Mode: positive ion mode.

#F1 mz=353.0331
HIGH: 273.0748 [C15H13O5+ (loss of SO3)] 123.0446 [C7H7O2+] 179.0340 [C9H7O4+] 227.0708 [C14H11O3+] 151.0383 [C8H7O3+] 255.0644 [C15H11O4+ (loss of H2O4S)]
MID: 107.0488 [C7H7O+] 274.0774 256.0660 153.0186 [C7H5O4+] 225.0564 187.0839 209.0552 199.0827 95.0546 180.0398 275.0793 272.0633 152.0468 246.0856 245.0877 228.0747 193.0805 145.0807 286.9304 218.9632 270.8966 271.0569 353.0350 [C15H13O8S+ (precursor)] 129.0982 121.0653 [C8H9O+] 226.0599 293.1449
-> C15H13O8S+; most likely C15H12O8S as [M+H]+. No structure assigned. Class: Isoflavonoids. Estimated probability 0.82. Retention time: 3.5 min.

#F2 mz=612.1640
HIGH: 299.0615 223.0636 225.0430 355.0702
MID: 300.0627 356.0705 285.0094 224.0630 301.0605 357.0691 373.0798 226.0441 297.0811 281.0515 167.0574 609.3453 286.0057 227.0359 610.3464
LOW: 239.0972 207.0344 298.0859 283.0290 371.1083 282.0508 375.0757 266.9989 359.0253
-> Likely siloxane background ion. Estimated probability 0.95. Retention time: 8.7 min.

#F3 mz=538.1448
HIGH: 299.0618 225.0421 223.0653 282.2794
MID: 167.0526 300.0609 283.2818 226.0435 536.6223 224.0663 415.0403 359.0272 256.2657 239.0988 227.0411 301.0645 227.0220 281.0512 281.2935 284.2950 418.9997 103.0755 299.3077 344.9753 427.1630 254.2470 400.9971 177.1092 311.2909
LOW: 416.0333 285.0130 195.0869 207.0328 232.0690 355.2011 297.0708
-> Likely siloxane background ion. Estimated probability 0.95. Retention time: 8.3 min.

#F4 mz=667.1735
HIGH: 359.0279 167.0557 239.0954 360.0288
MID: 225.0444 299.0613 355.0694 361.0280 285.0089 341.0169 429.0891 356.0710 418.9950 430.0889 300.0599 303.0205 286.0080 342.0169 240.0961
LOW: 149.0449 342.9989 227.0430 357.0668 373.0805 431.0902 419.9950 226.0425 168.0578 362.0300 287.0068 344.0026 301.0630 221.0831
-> Likely siloxane background ion. Estimated probability 0.95. Retention time: 8.5 min.

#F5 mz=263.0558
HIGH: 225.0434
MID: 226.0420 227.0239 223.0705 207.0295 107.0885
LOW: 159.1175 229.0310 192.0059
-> Likely siloxane background ion. Estimated probability 0.95. Retention time: 4.6 min.

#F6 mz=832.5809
HIGH: 184.0740 649.5153
MID: 146.9821 [C2H5NaO4P+] 832.5807 [C46H84NNaO8P+ (precursor)] 773.5168 650.5257 774.5148
LOW: 627.5453 185.0768 651.5189 203.1849 628.5319
-> Tentative composition C46H84NNaO8P+. Class: Glycerophospholipids. Estimated probability 0.61. Retention time: 8.4 min.

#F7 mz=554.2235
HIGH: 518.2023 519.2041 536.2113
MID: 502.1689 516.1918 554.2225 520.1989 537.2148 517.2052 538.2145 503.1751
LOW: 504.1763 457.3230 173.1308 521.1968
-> Neutral losses: H2O to 536.2113, 2 H2O to 518.2023. Retention time: 4.6 min.

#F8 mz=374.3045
HIGH: 356.2947 [C24H38NO+ (loss of H2O)] 201.1631 [C15H21+] 339.2666 [C24H35O+ (loss of H2O + NH3)] 215.1784 [C16H23+] 321.2581 [C24H33+ (loss of 2 H2O + NH3)] 161.1315 [C12H17+] 357.2883 147.1164 [C11H15+] 135.1170 [C10H15+] 175.1465 177.1280 [C12H17O+] 175.1109 [C12H15O+] 149.1332 [C11H17+] 229.1597 133.1009 [C10H13+] 189.1650 163.1131 119.0855 [C9H11+] 107.0871 159.1158 [C12H15+] 211.1478 187.1485 [C14H19+] 100.0770 257.1878 105.0707
MID: 340.2728 202.1665 241.1918 239.1771 185.1322 [C14H17+] 217.1582 [C15H21O+] 180.1374 [C11H18NO+] 243.2084 227.1796 [C17H23+] 121.1027 95.0872
-> Tentative composition C24H40NO2+. Estimated probability 0.70. Retention time: 5.0 min.
Candidates, with the chance of each: CC(CCC(N)=O)C1CCC2C3CC=C4CC(O)CCC4(C)C3CCC12C as [M+H]+ (0.18); CC(CCC(N)=O)C1CCC2C3C(O)CC4CC(O)CCC4(C)C3CCC12C as [M+H-H2O]+ (0.05); CC(CCC(N)=O)C1CCC2C3CC(O)C4CC(O)CCC4(C)C3CCC12C as [M+H-H2O]+ (in silico) (0.04); something else (0.73)

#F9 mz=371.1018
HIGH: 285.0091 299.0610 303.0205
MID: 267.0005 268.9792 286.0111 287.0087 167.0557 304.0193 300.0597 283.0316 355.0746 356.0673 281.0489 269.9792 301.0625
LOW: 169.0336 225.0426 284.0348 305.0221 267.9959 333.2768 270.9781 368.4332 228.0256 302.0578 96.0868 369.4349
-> Likely siloxane background ion. Estimated probability 0.95. Retention time: 7.6 min.

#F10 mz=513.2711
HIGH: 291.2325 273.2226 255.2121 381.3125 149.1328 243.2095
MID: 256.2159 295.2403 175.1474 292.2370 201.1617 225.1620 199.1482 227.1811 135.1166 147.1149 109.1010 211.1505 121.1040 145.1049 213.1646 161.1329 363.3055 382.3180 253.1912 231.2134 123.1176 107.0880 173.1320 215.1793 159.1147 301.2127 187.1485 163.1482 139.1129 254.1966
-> Low-mass fragments fit 173.1320 C13H17+, 163.1482 C12H19+, 149.1328 C11H17+, 135.1166 C10H15+, 109.1010 C8H13+. Retention time: 4.8 min.

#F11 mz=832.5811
HIGH: 184.0739
MID: 146.9821 [C2H5NaO4P+] 649.5180 650.5206 832.5711 773.5045 651.5239 774.5152 124.9995
LOW: 627.5401 185.0799 468.7372 775.5321 398.0282
-> Tentative composition C46H84NNaO8P+. Class: Glycerophospholipids. Estimated probability 0.61. Retention time: 7.3 min.

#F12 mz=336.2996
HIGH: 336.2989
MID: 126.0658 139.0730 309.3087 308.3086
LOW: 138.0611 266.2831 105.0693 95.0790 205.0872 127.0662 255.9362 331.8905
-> Low-mass fragments fit 126.0658 C5H8N3O+, 105.0693 C8H9+. Retention time: 6.3 min.

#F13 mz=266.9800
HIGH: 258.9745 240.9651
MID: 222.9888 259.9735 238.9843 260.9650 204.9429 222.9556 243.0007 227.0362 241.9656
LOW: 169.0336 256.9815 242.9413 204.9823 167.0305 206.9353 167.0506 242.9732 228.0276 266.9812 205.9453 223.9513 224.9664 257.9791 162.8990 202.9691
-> Likely inorganic or metal-containing ion. Estimated probability 0.80. Retention time: 3.1 min.

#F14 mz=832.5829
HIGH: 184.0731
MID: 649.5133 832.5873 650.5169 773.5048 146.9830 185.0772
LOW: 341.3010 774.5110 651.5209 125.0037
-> Tentative composition C46H84NNaO8P+. Class: Glycerophospholipids. Estimated probability 0.61. Retention time: 7.8 min.

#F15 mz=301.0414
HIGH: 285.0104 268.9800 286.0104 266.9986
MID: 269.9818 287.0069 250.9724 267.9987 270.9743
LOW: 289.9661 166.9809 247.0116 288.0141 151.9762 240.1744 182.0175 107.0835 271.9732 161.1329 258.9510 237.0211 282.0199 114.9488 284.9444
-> Likely siloxane background ion. Estimated probability 0.95. Retention time: 3.9 min.

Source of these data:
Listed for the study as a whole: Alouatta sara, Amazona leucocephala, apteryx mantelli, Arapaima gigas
Acquired on: maXis
Extract: methanol, 6x diluted
Method: Kinetex Polar C18, qTOF maXis, positive mode
Study: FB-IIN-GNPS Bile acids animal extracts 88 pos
Keywords: bile acids, animal extract
Accession: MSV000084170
